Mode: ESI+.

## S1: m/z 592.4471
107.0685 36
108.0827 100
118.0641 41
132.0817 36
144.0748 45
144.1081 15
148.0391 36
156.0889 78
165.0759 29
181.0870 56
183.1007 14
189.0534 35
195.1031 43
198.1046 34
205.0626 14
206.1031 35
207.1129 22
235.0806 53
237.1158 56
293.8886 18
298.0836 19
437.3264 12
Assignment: Low-mass fragments fit 118.0641 C8H8N+. Retention time: 32.8 min.

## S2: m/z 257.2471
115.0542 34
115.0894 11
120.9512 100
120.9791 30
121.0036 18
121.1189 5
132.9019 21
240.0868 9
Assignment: Best ion formula, uncertain: C16H33O2+. Much of the strong signal is not assigned to this ion. Retention time: 48.8 min.

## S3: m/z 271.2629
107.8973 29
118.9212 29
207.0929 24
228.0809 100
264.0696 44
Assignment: Best ion formula, uncertain: C17H35O2+. Much of the strong signal is not assigned to this ion. Retention time: 37.0 min.

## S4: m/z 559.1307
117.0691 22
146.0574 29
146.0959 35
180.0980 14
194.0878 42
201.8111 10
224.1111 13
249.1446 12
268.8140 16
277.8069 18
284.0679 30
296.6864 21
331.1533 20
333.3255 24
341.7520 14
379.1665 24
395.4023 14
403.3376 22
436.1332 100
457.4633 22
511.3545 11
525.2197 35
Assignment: Low-mass fragments fit 146.0959 C10H12N+, 117.0691 C9H9+. Retention time: 34.2 min.

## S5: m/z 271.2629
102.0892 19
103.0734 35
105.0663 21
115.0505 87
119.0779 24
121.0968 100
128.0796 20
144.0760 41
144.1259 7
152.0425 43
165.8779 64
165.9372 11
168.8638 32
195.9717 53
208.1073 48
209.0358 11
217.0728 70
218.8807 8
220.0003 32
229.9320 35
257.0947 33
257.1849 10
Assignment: Unknown. Retention time: 32.3 min.

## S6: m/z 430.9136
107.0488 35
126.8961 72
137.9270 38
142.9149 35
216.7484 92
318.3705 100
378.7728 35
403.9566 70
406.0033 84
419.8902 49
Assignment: Reads as inorganic or metal-containing ion. Retention time: 44.4 min.

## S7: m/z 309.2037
114.9458 7
143.0671 100 C5H12NaO3+
143.1050 17
156.8366 7
157.9355 11
169.2200 27
285.8634 17
Assignment: C16H30NaO4+; most likely C16H30O4 as [M+Na]+. No structure assigned. Retention time: 39.2 min.

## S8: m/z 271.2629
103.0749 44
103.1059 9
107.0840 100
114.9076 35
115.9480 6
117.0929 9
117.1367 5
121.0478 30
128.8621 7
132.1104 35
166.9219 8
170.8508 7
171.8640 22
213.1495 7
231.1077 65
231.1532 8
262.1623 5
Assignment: Best ion formula, uncertain: C17H35O2+. Much of the strong signal is not assigned to this ion. Retention time: 48.0 min.

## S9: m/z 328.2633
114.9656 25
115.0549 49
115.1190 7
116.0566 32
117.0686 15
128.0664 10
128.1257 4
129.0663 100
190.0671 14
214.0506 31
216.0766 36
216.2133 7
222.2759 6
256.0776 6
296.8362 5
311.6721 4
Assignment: Best ion formula, uncertain: C22H34NO+. This scan alone may not settle the call. Much of the strong signal is not assigned to this ion. Retention time: 32.9 min.

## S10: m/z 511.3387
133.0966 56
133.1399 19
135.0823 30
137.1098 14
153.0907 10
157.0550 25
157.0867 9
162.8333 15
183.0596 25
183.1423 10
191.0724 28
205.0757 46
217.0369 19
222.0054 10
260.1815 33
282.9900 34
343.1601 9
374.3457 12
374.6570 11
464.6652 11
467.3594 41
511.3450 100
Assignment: Low-mass fragments fit 153.0907 C9H13O2+, 133.0966 C5H13N2O2+. Retention time: 32.1 min.

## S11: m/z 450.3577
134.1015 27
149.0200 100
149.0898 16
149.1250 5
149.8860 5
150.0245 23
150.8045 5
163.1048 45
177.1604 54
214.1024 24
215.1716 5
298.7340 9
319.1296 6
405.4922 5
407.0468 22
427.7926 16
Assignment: Best ion formula, uncertain: C27H48NO4+. This scan alone may not settle the call. Much of the strong signal is not assigned to this ion. Retention time: 35.8 min.

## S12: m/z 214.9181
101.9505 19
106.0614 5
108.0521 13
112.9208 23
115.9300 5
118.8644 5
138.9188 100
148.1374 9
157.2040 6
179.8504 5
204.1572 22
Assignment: Reads as inorganic or metal-containing ion. Retention time: 46.4 min.

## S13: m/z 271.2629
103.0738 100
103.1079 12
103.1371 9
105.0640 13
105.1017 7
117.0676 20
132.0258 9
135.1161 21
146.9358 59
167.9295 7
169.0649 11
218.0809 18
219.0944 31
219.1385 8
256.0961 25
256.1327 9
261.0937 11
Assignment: No annotation. Retention time: 33.0 min.

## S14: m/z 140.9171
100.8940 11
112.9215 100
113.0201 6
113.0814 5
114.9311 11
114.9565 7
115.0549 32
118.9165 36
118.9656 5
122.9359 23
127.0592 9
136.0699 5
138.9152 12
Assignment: Reads as inorganic or metal-containing ion. Retention time: 46.4 min.

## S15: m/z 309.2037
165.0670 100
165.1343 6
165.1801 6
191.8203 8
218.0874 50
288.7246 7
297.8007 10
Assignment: Best ion formula, uncertain: C16H30NaO4+. Retention time: 39.8 min.

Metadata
Source: Mostuea brunonis
Mass spectrometer: Agilent 6530 QTOF
Preparation in this study: Stem alkaloid extract analysed on an Agilent 6530 QTOF.
Method: Agilent 6530 QTOF
Material: stem
Extract: alkaloid extract
Project: Mostuea brunonis stem alkaloid extract
Tags: Alkaloid, sarpagane, Gelsemiaceae
Repository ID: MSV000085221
